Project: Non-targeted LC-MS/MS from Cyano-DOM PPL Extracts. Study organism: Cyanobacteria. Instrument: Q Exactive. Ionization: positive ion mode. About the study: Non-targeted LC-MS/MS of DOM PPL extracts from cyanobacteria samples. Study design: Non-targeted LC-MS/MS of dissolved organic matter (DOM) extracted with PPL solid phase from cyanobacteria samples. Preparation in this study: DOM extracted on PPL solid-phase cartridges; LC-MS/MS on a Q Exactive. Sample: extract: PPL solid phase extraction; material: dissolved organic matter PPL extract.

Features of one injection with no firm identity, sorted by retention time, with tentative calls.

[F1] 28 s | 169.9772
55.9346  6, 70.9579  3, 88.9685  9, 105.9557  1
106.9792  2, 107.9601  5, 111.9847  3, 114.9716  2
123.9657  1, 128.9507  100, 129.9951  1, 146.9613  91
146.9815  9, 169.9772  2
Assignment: Reads as inorganic or metal-containing ion.

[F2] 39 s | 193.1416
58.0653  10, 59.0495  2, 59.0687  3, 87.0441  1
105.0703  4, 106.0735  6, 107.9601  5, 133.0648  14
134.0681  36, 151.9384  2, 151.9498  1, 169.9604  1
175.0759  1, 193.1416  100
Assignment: Tentative composition C12H18NO+. What was isolated is the M+1 isotope of that ion.

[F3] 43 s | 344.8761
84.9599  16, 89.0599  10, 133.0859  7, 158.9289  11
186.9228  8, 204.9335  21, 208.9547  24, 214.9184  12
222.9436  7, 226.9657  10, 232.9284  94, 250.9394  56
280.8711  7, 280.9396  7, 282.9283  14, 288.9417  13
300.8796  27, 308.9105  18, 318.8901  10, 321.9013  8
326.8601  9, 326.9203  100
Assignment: Reads as inorganic or metal-containing ion.

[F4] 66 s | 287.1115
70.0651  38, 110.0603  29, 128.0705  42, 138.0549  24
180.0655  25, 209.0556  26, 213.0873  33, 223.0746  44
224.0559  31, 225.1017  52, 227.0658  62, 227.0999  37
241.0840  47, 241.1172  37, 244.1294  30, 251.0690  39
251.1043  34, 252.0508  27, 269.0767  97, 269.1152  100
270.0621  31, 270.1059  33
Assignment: Fragments with one fitting formula: 70.0651 C4H8N+. Commonly read as 70.0651 (proline immonium), though other structures fit. No confident formula. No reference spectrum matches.

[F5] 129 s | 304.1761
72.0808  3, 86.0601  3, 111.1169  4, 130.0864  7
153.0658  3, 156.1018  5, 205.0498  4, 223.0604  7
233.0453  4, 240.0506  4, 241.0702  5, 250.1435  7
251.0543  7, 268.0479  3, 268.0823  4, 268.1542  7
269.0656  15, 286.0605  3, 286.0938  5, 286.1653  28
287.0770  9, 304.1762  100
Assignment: Tentative composition C14H26NO6+.

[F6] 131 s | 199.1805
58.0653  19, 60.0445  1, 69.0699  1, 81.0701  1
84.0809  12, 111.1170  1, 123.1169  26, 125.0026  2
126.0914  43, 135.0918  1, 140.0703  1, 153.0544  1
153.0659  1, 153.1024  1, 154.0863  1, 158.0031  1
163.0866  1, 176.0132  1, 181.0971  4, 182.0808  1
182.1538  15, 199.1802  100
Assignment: Likely N-(2,2,6,6-tetramethylpiperidin-4-yl)acetamide, CC(=O)NC1CC(C)(C)NC(C)(C)C1 (C11H22N2O, [M+H]+). Likely class: Piperidines.
Candidates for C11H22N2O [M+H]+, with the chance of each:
- N-(2,2,6,6-tetramethylpiperidin-4-yl)acetamide, CC(=O)NC1CC(C)(C)NC(C)(C)C1, p=0.74
- not listed, p=0.26
Fragment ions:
- 199.1802: C11H23N2O+ precursor
- 182.1538: C11H20NO+ loss of NH3
- 126.0914: C7H12NO+ loss of C4H11N
- 123.1169: C9H15+ loss of C2H8N2O
- 84.0809: C5H10N+ tetrahydropyridinium (piperidine type)
- 58.0653: C3H8N+

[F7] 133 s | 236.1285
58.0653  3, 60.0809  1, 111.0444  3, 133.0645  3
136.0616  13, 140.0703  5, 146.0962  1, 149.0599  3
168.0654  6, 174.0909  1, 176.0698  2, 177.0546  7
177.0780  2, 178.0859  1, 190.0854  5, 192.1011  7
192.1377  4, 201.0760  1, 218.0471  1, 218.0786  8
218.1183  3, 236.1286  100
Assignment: C13H18NO3+; most likely C13H17NO3 as [M+H]+. No structure assigned.
Fragment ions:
- 236.1286: C13H18NO3+ precursor
- 218.1183: C13H16NO2+ loss of H2O
- 192.1377: C12H18NO+ loss of CO2
- 192.1011: C11H14NO2+ loss of C2H4O
- 190.0854: C11H12NO2+ loss of C2H6O
- 178.0859: C10H12NO2+ loss of C3H6O
- 177.0780: C10H11NO2+•
- 177.0546: C10H9O3+ loss of C3H9N
- 176.0698: C10H10NO2+ loss of C3H8O
- 174.0909: C11H12NO+ loss of C2H6O2
- 168.0654: C8H10NO3+ loss of C5H8
- 149.0599: C9H9O2+ loss of C4H9NO
- 146.0962: C10H12N+ loss of C3H6O3
- 140.0703: C7H10NO2+ loss of C6H8O
- 133.0645: C9H9O+
- 111.0444: C6H7O2+
- 60.0809: C3H10N+
- 58.0653: C3H8N+

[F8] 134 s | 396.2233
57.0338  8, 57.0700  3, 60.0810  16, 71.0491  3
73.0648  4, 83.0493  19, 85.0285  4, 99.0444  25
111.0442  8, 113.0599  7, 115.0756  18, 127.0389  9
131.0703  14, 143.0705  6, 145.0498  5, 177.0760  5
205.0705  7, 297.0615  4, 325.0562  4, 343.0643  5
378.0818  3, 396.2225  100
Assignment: Fragments with one fitting formula: 99.0444 C5H7O2+, 85.0285 C4H5O2+, 60.0810 C3H10N+, 57.0700 C4H9+, 57.0338 C3H5O+. Commonly read as 85.0285 (the acylcarnitine marker), though other structures fit. Tentative formulas, best first: C17H34NO9+ (score 0.45, explains 85%). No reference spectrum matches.

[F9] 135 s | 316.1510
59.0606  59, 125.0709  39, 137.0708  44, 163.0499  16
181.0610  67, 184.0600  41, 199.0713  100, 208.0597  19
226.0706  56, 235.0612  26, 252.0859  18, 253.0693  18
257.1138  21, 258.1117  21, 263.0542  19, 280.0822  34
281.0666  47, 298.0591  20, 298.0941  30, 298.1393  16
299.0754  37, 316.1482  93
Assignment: Tentative composition C13H22N3O6+.
Fragment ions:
- 316.1482: C13H22N3O6+ precursor
- 298.1393: C13H20N3O5+ loss of H2O
- 257.1138: C11H17N2O5+ loss of C2H5NO
- 252.0859: C12H14NO5+ loss of CH8N2O
- 226.0706: C10H12NO5+ loss of C3H10N2O
- 208.0597: C10H10NO4+
- 199.0713: C8H11N2O4+
- 184.0600: C8H10NO4+
- 181.0610: C8H9N2O3+
- 163.0499: C8H7N2O2+
- 137.0708: C7H9N2O+
- 125.0709: C6H9N2O+
- 59.0606: C2H7N2+

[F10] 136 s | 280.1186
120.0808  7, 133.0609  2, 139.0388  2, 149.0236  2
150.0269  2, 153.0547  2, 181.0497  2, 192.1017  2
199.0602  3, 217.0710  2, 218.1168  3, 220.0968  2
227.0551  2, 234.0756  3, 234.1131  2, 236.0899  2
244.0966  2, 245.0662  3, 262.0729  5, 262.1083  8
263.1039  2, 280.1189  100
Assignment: The ion is C14H18NO5+. A better scan would help confirm this.
Fragment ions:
- 280.1189: C14H18NO5+ precursor
- 262.1083: C14H16NO4+ loss of H2O
- 244.0966: C14H14NO3+ loss of 2 H2O
- 234.1131: C13H16NO3+ loss of CH2O2
- 234.0756: C12H12NO4+ loss of C2H6O
- 220.0968: C12H14NO3+ loss of C2H4O2
- 218.1168: C13H16NO2+ loss of CH2O3
- 199.0602: C9H11O5+ loss of C5H7N
- 192.1017: C11H14NO2+ loss of C3H4O3
- 181.0497: C9H9O4+ loss of C5H9NO
- 153.0547: C8H9O3+
- 149.0236: C8H5O3+
- 139.0388: C7H7O3+
- 120.0808: C8H10N+

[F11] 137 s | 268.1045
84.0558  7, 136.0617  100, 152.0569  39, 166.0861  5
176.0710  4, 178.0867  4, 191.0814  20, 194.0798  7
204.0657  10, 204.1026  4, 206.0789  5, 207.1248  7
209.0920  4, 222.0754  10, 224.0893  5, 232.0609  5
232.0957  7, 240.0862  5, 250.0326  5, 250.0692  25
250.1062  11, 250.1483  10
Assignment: C10H14N5O4+; most likely C10H13N5O4 as [M+H]+. No structure assigned.
Fragment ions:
- 250.0692: C10H10N4O4+•
- 222.0754: C9H10N4O3+•
- 152.0569: C5H6N5O+
- 136.0617: C5H6N5+
- 84.0558: C3H6N3+

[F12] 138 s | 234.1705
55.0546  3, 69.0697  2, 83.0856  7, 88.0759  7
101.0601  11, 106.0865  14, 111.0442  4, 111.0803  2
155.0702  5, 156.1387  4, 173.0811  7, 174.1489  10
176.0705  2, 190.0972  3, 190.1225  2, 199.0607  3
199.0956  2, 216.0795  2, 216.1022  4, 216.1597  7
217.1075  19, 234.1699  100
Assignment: C11H24NO4+; most likely C11H23NO4 as [M+H]+. No structure assigned.
Fragment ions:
- 234.1699: C11H24NO4+ precursor
- 216.1597: C11H22NO3+ loss of H2O
- 174.1489: C9H20NO2+ loss of C2H4O2
- 156.1387: C9H18NO+ loss of C2H6O3
- 111.0803: C7H11O+
- 111.0442: C6H7O2+
- 106.0865: C4H12NO2+
- 101.0601: C5H9O2+
- 88.0759: C4H10NO+
- 83.0856: C6H11+
- 69.0697: C5H9+
- 55.0546: C4H7+

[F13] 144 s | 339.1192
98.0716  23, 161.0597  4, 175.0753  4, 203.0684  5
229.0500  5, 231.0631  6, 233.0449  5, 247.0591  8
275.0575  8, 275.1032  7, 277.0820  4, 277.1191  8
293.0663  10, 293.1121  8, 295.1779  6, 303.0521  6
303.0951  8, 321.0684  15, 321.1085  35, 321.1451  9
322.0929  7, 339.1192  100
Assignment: Tentative composition C15H19N2O7+.
Fragment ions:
- 339.1192: C15H19N2O7+ precursor
- 322.0929: C15H16NO7+ loss of NH3
- 321.1085: C15H17N2O6+ loss of H2O
- 293.1121: C14H17N2O5+ loss of CH2O2
- 293.0663: C14H13O7+ loss of CH6N2
- 277.1191: C14H17N2O4+ loss of CH2O3
- 277.0820: C13H13N2O5+ loss of C2H6O2
- 275.1032: C14H15N2O4+ loss of CH2O2 + H2O
- 247.0591: C13H11O5+ loss of C2H8N2O2
- 233.0449: C12H9O5+
- 229.0500: C13H9O4+
- 175.0753: C11H11O2+
- 161.0597: C10H9O2+

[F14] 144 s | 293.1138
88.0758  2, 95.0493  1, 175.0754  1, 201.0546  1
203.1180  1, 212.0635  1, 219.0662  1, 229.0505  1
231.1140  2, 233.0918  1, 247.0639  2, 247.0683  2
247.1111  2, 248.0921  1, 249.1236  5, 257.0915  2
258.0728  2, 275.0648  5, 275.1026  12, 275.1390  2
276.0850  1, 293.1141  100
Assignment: C14H17N2O5+; most likely C14H16N2O5 as [M+H]+. No structure assigned.
Fragment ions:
- 293.1141: C14H17N2O5+ precursor
- 275.1026: C14H15N2O4+ loss of H2O
- 257.0915: C14H13N2O3+ loss of 2 H2O
- 249.1236: C13H17N2O3+ loss of CO2
- 248.0921: C13H14NO4+ loss of CH3NO
- 233.0918: C12H13N2O3+ loss of C2H4O2
- 231.1140: C13H15N2O2+ loss of CH2O3
- 229.0505: C13H9O4+ loss of CH8N2O
- 219.0662: C12H11O4+ loss of C2H6N2O
- 203.1180: C12H15N2O+ loss of C2H2O4
- 201.0546: C12H9O3+ loss of C2H8N2O2
- 175.0754: C11H11O2+
- 95.0493: C6H7O+
- 88.0758: C4H10NO+

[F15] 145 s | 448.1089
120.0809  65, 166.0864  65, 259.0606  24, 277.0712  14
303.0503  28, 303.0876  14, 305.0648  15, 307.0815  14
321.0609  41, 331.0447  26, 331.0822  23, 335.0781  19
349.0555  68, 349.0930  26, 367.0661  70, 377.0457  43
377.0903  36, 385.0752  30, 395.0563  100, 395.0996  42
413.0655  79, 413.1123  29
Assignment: Reads as metal adduct ion.

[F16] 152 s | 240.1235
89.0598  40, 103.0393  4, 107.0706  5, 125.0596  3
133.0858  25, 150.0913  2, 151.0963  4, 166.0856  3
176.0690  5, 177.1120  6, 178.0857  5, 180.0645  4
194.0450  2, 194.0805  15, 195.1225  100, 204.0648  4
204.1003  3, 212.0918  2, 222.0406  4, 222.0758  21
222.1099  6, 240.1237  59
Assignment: Tentative composition C12H18NO4+. Another ion of the same compound would help confirm this.

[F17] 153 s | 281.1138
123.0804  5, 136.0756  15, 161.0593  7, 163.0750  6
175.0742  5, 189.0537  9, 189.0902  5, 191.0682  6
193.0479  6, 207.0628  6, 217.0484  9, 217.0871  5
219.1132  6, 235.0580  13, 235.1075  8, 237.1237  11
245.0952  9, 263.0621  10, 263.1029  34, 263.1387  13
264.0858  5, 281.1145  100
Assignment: C13H17N2O5+; most likely C13H16N2O5 as [M+H]+. No structure assigned.
Fragment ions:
- 281.1145: C13H17N2O5+ precursor
- 264.0858: C13H14NO5+ loss of NH3
- 263.1029: C13H15N2O4+ loss of H2O
- 237.1237: C12H17N2O3+ loss of CO2
- 235.1075: C12H15N2O3+ loss of CH2O2
- 219.1132: C12H15N2O2+ loss of CH2O3
- 217.0484: C12H9O4+ loss of CH8N2O
- 189.0902: C12H13O2+ loss of CH4N2O3
- 189.0537: C11H9O3+ loss of C2H8N2O2
- 163.0750: C10H11O2+
- 161.0593: C10H9O2+
- 136.0756: C8H10NO+
- 123.0804: C8H11O+

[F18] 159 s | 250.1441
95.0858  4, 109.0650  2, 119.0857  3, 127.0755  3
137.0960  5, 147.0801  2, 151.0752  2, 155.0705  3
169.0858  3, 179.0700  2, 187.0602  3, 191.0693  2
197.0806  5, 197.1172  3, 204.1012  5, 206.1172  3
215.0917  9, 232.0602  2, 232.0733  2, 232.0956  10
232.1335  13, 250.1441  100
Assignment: Tentative composition C14H20NO3+.
Fragment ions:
- 250.1441: C14H20NO3+ precursor
- 232.1335: C14H18NO2+ loss of H2O
- 206.1172: C12H16NO2+ loss of C2H4O
- 204.1012: C12H14NO2+ loss of C2H6O
- 197.1172: C11H17O3+ loss of C3H3N
- 191.0693: C11H11O3+ loss of C3H9N
- 179.0700: C10H11O3+ loss of C4H9N
- 169.0858: C9H13O3+ loss of C5H7N
- 155.0705: C8H11O3+ loss of C6H9N
- 151.0752: C9H11O2+ loss of C5H9NO
- 147.0801: C10H11O+
- 137.0960: C9H13O+
- 127.0755: C7H11O2+
- 119.0857: C9H11+
- 109.0650: C7H9O+
- 95.0858: C7H11+

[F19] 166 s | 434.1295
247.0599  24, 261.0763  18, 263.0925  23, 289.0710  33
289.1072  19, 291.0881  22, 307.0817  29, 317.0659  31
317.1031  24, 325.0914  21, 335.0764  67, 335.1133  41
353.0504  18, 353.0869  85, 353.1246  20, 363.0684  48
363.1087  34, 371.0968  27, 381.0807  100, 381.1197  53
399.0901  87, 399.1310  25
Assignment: C17H24NO12+; most likely C17H20O12 as [M+NH4]+. No structure assigned.
Fragment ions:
- 399.0901: C17H19O11+ loss of H2O + NH3
- 381.0807: C17H17O10+ loss of 2 H2O + NH3
- 371.0968: C16H19O10+ loss of CH5NO2
- 353.0869: C16H17O9+ loss of CH7NO3
- 353.0504: C15H13O10+ loss of C2H11NO2
- 335.0764: C16H15O8+ loss of CH9NO4
- 325.0914: C15H17O8+
- 317.0659: C16H13O7+
- 307.0817: C15H15O7+
- 291.0881: C15H15O6+
- 289.1072: C16H17O5+
- 289.0710: C15H13O6+
- 263.0925: C14H15O5+
- 261.0763: C14H13O5+

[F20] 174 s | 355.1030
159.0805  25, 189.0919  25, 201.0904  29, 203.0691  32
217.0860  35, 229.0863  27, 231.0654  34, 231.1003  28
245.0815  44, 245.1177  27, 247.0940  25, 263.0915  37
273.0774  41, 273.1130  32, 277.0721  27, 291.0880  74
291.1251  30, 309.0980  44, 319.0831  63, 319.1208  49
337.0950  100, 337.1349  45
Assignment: Precursor loses 2 H2O to 319.0831, CH2O2 to 309.0980, CH2O2 + H2O to 291.0880. Tentative formulas, best first: C17H15N4O5+ (score 0.21, explains 85%). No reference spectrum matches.

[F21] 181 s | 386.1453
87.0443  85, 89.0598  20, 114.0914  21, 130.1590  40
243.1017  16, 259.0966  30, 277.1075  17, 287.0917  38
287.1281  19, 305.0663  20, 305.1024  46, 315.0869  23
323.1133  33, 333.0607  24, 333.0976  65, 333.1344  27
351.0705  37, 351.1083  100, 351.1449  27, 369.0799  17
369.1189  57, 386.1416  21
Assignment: The ion is C17H24NO9+. A better scan would help confirm this.
Fragment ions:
- 386.1416: C17H24NO9+ precursor
- 369.1189: C17H21O9+ loss of NH3
- 351.1083: C17H19O8+ loss of H2O + NH3
- 333.0976: C17H17O7+ loss of 2 H2O + NH3
- 323.1133: C16H19O7+ loss of CH5NO2
- 315.0869: C17H15O6+ loss of H9NO3
- 305.1024: C16H17O6+ loss of CH7NO3
- 305.0663: C15H13O7+ loss of C2H11NO2
- 287.0917: C16H15O5+ loss of CH9NO4
- 277.1075: C15H17O5+
- 259.0966: C15H15O4+
- 243.1017: C15H15O3+
- 89.0598: C4H9O2+
- 87.0443: C4H7O2+

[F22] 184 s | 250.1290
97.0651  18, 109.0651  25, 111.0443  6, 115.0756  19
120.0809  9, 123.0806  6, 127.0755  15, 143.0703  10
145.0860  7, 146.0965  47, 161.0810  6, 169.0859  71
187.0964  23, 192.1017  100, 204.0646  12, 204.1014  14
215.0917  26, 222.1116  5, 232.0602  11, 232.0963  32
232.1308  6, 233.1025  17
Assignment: C10H20NO6+; most likely C10H16O6 as [M+NH4]+. No structure assigned.
